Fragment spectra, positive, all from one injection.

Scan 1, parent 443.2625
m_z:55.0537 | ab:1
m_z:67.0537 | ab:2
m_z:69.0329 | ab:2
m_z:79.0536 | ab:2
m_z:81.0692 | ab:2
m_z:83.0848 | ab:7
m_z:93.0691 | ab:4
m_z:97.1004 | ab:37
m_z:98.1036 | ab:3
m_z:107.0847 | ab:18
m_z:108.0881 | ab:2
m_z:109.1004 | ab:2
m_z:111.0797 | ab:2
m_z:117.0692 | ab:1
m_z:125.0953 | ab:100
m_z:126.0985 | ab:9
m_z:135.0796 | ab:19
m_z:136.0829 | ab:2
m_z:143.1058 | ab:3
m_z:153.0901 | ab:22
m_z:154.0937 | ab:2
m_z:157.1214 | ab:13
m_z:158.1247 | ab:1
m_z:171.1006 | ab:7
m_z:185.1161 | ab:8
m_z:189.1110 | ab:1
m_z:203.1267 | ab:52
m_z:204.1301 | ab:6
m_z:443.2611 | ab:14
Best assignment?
Likely formula C23H38O8 ([M+H]+, ion C23H39O8+). (p = 0.74). It comes off at 9.1 min.
Annotated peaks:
  443.2611: C23H39O8+ (precursor)
  203.1267: C10H19O4+
  185.1161: C10H17O3+
  171.1006: C9H15O3+
  157.1214: C9H17O2+
  153.0901: C9H13O2+
  135.0796: C9H11O+
  125.0953: C8H13O+
  107.0847: C8H11+
  97.1004: C7H13+
  83.0848: C6H11+

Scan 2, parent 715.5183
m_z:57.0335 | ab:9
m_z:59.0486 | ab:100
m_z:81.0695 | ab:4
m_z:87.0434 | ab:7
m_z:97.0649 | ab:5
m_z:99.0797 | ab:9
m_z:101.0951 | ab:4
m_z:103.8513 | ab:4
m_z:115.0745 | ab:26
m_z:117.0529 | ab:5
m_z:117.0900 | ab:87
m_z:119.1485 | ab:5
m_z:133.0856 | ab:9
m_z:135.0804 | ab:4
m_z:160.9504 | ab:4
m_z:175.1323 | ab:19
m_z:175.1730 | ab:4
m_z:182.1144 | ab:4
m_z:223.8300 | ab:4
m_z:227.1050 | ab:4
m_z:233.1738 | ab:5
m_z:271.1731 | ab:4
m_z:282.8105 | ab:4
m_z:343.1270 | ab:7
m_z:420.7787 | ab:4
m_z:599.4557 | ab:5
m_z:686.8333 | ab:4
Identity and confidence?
Likely PPG (12), CC(O)COC(C)COC(C)COC(C)COC(C)COC(C)COC(C)COC(C)COC(C)COC(C)COC(C)COC(C)CO (C36H74O13, [M+H]+). Likely class: Organooxygen compounds. (p = 0.81). It comes off at 9.1 min.
Candidates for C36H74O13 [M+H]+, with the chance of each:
  PPG (12), CC(O)COC(C)COC(C)COC(C)COC(C)COC(C)COC(C)COC(C)COC(C)COC(C)COC(C)COC(C)CO: 0.81
  none of these: 0.19
Annotated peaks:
  233.1738: C12H25O4+
  227.1050: C15H15O2+
  175.1323: C9H19O3+
  133.0856: C6H13O3+
  117.0900: C6H13O2+
  117.0529: C5H9O3+
  115.0745: C6H11O2+
  101.0951: C6H13O+
  99.0797: C6H11O+
  97.0649: C6H9O+
  87.0434: C4H7O2+
  59.0486: C3H7O+
  57.0335: C3H5O+

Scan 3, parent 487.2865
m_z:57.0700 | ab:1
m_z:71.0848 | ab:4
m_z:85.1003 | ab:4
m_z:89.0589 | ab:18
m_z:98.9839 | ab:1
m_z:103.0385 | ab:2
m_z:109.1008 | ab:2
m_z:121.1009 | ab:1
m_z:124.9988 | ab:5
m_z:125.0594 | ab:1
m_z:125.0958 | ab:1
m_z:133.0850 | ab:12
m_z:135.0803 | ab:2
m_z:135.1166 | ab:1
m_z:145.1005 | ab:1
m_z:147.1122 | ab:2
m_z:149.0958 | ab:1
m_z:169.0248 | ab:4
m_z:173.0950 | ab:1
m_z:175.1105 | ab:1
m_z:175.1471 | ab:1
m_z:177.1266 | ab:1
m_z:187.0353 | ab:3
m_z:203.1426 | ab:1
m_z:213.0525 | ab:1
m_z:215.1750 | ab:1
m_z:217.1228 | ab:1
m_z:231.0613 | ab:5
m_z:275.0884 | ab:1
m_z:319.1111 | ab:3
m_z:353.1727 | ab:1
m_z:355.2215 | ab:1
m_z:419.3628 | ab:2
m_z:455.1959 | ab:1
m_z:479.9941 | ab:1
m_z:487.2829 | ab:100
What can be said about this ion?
Low-mass fragments fit 147.1122 C6H15N2O2+, 145.1005 C11H13+, 133.0850 C6H13O3+, 125.0594 C7H9O2+, 109.1008 C8H13+, 103.0385 C4H7O3+, 89.0589 C4H9O2+, 85.1003 C6H13+, 71.0848 C5H11+, 57.0700 C4H9+. It comes off at 9.1 min.

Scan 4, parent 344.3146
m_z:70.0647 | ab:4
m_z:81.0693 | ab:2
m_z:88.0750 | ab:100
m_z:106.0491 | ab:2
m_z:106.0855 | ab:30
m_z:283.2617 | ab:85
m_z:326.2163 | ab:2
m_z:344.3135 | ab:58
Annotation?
Tentatively N,N-bis(2-hydroxyethyl)hexadecanamide, CCCCCCCCCCCCCCCC(=O)N(CCO)CCO or a related isomer (C20H41NO3, [M+H]+). Likely class: Fatty Acyls. (p = 0.52). It comes off at 9.1 min.
Candidates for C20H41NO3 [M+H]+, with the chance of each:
  N,N-bis(2-hydroxyethyl)hexadecanamide, CCCCCCCCCCCCCCCC(=O)N(CCO)CCO: 0.49
  2-(2-hydroxyethylamino)ethyl hexadecanoate, CCCCCCCCCCCCCCCC(=O)OCCNCCO (in silico): 0.04
  none of these: 0.47
Annotated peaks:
  344.3135: C20H42NO3+ (precursor)
  283.2617: C18H35O2+
  106.0855: C4H12NO2+
  88.0750: C4H10NO+

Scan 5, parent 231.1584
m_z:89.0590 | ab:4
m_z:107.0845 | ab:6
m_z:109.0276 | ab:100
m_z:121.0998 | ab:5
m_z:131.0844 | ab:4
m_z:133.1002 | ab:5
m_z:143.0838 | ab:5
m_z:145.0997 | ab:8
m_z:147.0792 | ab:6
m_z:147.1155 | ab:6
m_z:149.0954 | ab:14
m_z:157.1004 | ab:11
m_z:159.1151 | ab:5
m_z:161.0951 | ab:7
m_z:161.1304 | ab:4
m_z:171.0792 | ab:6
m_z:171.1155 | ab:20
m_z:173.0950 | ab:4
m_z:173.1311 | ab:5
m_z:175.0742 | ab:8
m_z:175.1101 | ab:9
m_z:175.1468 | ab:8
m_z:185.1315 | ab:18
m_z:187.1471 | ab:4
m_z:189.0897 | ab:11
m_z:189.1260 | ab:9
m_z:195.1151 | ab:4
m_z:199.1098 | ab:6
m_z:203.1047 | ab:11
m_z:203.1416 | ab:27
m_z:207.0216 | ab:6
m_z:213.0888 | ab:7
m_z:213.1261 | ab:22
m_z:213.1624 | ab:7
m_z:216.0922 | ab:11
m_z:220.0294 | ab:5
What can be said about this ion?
Best ion formula, uncertain: C12H23O4+. The call may need more than this one scan. It comes off at 9.2 min.

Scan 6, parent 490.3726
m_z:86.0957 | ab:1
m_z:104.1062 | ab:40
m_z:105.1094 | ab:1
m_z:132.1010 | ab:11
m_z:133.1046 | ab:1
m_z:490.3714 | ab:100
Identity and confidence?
[M+H]+ of C26H51NO7; probably LDGCC 16:0, CCCCCCCCCCCCCCCC(=O)OCC(O)COC(OCC[N+](C)(C)C)C(=O)[O-] or a near isomer. (p = 0.84). It comes off at 9.2 min.
Candidates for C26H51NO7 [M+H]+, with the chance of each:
  LDGCC 16:0, CCCCCCCCCCCCCCCC(=O)OCC(O)COC(OCC[N+](C)(C)C)C(=O)[O-]: 0.84
  none of these: 0.16
Annotated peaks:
  490.3714: C26H52NO7+ (precursor)
  132.1010: C6H14NO2+
  104.1062: C5H14NO+

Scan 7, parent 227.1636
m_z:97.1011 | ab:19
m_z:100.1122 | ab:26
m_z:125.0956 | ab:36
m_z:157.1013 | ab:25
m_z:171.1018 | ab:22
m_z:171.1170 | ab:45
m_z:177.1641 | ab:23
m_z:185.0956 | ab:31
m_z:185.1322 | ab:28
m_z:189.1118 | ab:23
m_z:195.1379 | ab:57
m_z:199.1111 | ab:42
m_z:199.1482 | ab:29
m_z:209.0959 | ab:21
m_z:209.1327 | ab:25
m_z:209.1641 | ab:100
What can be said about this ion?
Ion formula C13H23O3+; adduct and structure open. This scan alone may not settle the call. It comes off at 9.2 min.

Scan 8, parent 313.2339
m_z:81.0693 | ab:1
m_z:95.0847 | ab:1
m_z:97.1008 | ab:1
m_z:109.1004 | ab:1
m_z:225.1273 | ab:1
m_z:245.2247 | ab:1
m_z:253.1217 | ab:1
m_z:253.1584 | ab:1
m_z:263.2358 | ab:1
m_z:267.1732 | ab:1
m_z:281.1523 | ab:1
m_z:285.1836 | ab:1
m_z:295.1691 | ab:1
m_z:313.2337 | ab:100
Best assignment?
Best ion formula, uncertain: C16H34NaO4+. This ion alone may not settle the call. It comes off at 9.5 min.

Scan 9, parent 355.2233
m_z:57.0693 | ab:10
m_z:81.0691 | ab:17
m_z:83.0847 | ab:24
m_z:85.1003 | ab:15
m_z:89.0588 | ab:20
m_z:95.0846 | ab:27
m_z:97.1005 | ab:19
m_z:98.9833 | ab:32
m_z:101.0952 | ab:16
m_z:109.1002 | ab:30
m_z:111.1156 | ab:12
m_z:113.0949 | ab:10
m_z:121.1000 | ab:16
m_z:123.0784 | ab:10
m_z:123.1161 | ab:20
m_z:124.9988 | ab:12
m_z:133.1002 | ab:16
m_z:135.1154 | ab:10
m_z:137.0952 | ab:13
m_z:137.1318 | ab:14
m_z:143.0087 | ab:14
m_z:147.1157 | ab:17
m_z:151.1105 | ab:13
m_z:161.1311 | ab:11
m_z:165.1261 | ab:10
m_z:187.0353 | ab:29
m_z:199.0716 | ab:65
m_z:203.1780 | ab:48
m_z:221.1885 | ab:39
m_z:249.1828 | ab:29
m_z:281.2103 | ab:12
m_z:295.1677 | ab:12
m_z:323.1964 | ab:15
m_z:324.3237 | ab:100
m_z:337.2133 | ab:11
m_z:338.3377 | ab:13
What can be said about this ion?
Likely formula C16H35O6P ([M+H]+, ion C16H36O6P+). This scan alone may not settle the call. (p = 0.88). It comes off at 9.5 min.
Candidates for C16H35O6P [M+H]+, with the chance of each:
  CCCCCCCCCCCCOP(=O)(O)OCCOCCO (in silico): 0.07
  2-(2-dodecoxyethoxy)ethyl dihydrogen phosphate, CCCCCCCCCCCCOCCOCCOP(=O)(O)O: 0.05
  bis(2-hexoxyethyl) hydrogen phosphate, CCCCCCOCCOP(=O)(O)OCCOCCCCCC: 0.03
  none of these: 0.85
Annotated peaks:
  323.1964: C15H32O5P+
  249.1828: C16H25O2+
  221.1885: C15H25O+
  203.1780: C15H23+
  199.0716: C6H16O5P+
  187.0353: C4H12O6P+
  165.1261: C11H17O+
  161.1311: C12H17+
  151.1105: C10H15O+
  147.1157: C11H15+
  143.0087: C2H8O5P+
  137.1318: C10H17+
  137.0952: C9H13O+
  135.1154: C10H15+
  133.1002: C10H13+
  124.9988: C2H6O4P+
  123.1161: C9H15+
  121.1000: C9H13+
  113.0949: C7H13O+
  111.1156: C8H15+
  109.1002: C8H13+
  101.0952: C6H13O+
  98.9833: H4O4P+
  97.1005: C7H13+
  95.0846: C7H11+
  89.0588: C4H9O2+
  85.1003: C6H13+
  83.0847: C6H11+
  81.0691: C6H9+
  57.0693: C4H9+

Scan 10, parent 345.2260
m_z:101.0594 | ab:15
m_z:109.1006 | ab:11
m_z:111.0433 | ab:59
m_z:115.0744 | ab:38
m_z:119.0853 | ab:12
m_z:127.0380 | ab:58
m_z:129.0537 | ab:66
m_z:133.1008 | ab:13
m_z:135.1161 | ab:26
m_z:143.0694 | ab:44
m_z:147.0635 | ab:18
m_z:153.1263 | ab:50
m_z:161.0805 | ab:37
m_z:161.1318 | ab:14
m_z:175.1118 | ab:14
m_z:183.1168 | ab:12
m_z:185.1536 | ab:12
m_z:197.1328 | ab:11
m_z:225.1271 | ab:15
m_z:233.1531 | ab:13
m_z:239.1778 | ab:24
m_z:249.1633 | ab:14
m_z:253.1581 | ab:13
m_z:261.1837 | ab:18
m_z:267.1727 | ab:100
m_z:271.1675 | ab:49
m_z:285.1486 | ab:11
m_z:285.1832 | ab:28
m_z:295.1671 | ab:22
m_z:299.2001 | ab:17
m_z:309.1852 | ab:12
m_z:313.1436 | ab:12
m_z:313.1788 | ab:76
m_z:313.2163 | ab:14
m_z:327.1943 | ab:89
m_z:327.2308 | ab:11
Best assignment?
Ion formula C18H33O6+; adduct and structure open. This scan alone may not settle the call. It comes off at 9.5 min.

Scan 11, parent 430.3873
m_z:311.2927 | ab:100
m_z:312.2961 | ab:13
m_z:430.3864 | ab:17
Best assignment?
Best ion formula, uncertain: C25H52NO4+. (p = 0.80). It comes off at 9.6 min.
Candidates, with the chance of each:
  bis(2-hydroxyethyl)-methyl-(2-octadecanoyloxyethyl)azanium, CCCCCCCCCCCCCCCCCC(=O)OCC[N+](C)(CCO)CCO as [M]+: 0.23
  2-(2-prop-2-enoxyethoxy)ethyl octadecanoate, C=CCOCCOCCOC(=O)CCCCCCCCCCCCCCCCC as [M+NH4]+: 0.07
  none of these: 0.70
Annotated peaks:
  430.3864: C25H52NO4+ (precursor)
  311.2927: C20H39O2+

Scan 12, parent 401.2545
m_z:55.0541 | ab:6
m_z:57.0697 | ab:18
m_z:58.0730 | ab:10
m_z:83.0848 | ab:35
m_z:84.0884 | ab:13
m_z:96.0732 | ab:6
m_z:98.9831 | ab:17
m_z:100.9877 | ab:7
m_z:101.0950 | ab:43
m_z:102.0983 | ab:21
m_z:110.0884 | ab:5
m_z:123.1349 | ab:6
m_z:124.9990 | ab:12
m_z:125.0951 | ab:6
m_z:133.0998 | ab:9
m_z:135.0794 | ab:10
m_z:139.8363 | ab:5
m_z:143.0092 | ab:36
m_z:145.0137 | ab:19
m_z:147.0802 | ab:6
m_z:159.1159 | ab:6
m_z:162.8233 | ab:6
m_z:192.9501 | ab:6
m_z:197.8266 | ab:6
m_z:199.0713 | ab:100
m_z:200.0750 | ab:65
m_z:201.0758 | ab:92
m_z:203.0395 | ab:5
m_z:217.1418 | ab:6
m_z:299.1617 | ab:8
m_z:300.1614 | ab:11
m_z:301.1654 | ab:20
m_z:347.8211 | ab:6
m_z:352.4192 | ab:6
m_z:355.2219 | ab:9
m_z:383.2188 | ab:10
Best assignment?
Low-mass fragments fit 159.1159 C12H15+, 135.0794 C9H11O+, 133.0998 C10H13+, 125.0951 C8H13O+, 101.0950 C6H13O+, 83.0848 C6H11+, 57.0697 C4H9+, 55.0541 C4H7+. It comes off at 9.6 min.

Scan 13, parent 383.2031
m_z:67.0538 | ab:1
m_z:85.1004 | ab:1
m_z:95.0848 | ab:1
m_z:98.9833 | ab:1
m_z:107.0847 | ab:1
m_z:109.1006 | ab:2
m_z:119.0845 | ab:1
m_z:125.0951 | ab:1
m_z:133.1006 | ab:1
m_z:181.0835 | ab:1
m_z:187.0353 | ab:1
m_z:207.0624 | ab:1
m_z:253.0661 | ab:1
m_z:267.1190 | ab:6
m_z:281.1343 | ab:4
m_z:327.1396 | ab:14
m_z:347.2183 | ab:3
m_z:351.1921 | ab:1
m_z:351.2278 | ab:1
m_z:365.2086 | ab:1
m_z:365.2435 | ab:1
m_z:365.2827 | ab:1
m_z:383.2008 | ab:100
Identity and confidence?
Likely Tributyl citrate, CCCCOC(=O)CC(O)(CC(=O)OCCCC)C(=O)OCCCC (C18H32O7, [M+Na]+). Likely class: Carboxylic acids and derivatives. (p = 0.82). It comes off at 9.7 min.
Candidates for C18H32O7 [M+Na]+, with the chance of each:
  Tributyl citrate, CCCCOC(=O)CC(O)(CC(=O)OCCCC)C(=O)OCCCC: 0.82
  tris(2-methylpropyl) 2-hydroxypropane-1,2,3-tricarboxylate, CC(C)COC(=O)CC(O)(CC(=O)OCC(C)C)C(=O)OCC(C)C: 0.06
  none of these: 0.12
Annotated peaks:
  383.2008: C18H32NaO7+ (precursor)
  327.1396: C14H24NaO7+
  281.1343: C13H22NaO5+
  267.1190: C12H20NaO5+
  133.1006: C10H13+
  125.0951: C8H13O+
  109.1006: C8H13+
  95.0848: C7H11+

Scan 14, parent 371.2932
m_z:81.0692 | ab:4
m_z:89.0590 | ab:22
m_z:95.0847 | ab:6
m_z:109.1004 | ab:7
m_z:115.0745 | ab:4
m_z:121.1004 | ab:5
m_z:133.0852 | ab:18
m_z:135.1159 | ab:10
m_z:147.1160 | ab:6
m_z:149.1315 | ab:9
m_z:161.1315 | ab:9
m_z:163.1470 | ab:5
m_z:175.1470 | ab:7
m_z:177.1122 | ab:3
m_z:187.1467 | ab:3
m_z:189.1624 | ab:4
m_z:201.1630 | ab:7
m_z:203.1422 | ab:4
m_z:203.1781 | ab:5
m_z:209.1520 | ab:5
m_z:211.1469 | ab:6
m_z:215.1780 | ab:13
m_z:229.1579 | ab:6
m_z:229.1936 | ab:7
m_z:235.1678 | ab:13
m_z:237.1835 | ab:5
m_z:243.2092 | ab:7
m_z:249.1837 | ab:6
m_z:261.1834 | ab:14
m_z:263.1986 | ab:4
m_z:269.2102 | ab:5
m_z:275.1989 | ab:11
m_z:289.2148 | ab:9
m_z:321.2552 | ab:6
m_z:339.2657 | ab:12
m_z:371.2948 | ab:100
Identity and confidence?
[M+H-2H2O]+ of C25H42O4; probably Methyl Deoxycholate, COC(=O)CCC(C)C1CCC2C3CCC4CC(O)CCC4(C)C3CC(O)C12C or a near isomer. Likely class: Steroids and steroid derivatives. (p = 0.73). It comes off at 9.9 min.
Candidates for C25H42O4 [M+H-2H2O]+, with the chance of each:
  Methyl Deoxycholate, COC(=O)CCC(C)C1CCC2C3CCC4CC(O)CCC4(C)C3CC(O)C12C: 0.12
  COC(=O)CCC(C)C1CCC2C3C(O)CC4CC(O)CCC4(C)C3CCC12C: 0.04
  none of these: 0.84
Annotated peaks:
  371.2948: C25H39O2+ (precursor)
  339.2657: C24H35O+
  321.2552: C24H33+
  289.2148: C19H29O2+
  275.1989: C18H27O2+
  263.1986: C17H27O2+
  261.1834: C17H25O2+
  249.1837: C16H25O2+
  243.2092: C18H27+
  237.1835: C15H25O2+
  235.1678: C15H23O2+
  229.1936: C17H25+
  229.1579: C16H21O+
  215.1780: C16H23+
  211.1469: C16H19+
  209.1520: C13H21O2+
  203.1781: C15H23+
  203.1422: C14H19O+
  201.1630: C15H21+
  189.1624: C14H21+
  187.1467: C14H19+
  175.1470: C13H19+
  163.1470: C12H19+
  161.1315: C12H17+
  149.1315: C11H17+
  147.1160: C11H15+
  135.1159: C10H15+
  121.1004: C9H13+
  115.0745: C6H11O2+
  109.1004: C8H13+
  95.0847: C7H11+
  81.0692: C6H9+

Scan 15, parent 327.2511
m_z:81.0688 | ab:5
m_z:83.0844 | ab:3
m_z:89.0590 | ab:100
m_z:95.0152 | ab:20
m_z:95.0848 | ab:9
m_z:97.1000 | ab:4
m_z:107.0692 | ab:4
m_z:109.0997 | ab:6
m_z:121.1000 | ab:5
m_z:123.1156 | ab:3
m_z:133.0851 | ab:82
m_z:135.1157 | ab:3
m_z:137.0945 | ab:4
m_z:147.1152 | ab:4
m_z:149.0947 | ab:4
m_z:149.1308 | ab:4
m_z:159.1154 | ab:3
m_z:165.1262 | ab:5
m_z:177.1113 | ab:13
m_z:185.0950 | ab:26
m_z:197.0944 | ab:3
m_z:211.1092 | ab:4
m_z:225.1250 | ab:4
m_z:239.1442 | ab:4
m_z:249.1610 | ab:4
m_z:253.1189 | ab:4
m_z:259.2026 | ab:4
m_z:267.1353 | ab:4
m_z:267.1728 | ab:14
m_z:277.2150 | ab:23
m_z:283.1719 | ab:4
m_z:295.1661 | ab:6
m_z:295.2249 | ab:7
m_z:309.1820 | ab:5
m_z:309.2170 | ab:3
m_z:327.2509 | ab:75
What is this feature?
Tentative formulas, best first: C19H35O4+ (score 0.51, explains 56%). Top candidate: [M+H]+ of C19H34O4. If C19H35O4+: fragments: 295.2249 C18H31O3+, 277.2150 C18H29O2+, 165.1262 C11H17O+, 149.0947 C10H13O+, 121.1000 C9H13+, 109.0997 C8H13+, 95.0848 C7H11+, 81.0688 C6H9+. It comes off at 9.9 min.

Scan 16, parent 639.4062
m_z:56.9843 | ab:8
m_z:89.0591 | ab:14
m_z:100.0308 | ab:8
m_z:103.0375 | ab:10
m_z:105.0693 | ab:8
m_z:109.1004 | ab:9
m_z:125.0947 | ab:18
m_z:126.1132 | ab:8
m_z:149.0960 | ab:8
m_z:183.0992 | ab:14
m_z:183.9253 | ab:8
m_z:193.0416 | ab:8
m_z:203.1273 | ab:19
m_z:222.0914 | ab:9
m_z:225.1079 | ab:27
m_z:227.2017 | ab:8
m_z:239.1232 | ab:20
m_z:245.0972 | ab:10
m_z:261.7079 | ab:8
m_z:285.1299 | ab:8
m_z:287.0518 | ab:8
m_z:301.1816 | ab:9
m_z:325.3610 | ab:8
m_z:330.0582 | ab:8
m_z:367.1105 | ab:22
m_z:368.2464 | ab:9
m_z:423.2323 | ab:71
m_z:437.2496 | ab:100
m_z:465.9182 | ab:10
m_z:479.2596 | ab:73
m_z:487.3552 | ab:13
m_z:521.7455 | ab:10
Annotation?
Ion formula C33H60NaO10+; adduct and structure open. This ion alone may not settle the call. (p = 0.94). It comes off at 9.9 min.
Annotated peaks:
  479.2596: C24H40NaO8+
  423.2323: C21H36NaO7+
  245.0972: C9H18NaO6+
  239.1232: C11H20NaO4+
  225.1079: C10H18NaO4+
  203.1273: C10H19O4+
  149.0960: C10H13O+
  125.0947: C8H13O+
  109.1004: C8H13+
  105.0693: C8H9+
  103.0375: C4H7O3+
  89.0591: C4H9O2+

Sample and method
Source given for the study: environmental samples
Mass spectrometer: LTQ Orbitrap Elite
Material: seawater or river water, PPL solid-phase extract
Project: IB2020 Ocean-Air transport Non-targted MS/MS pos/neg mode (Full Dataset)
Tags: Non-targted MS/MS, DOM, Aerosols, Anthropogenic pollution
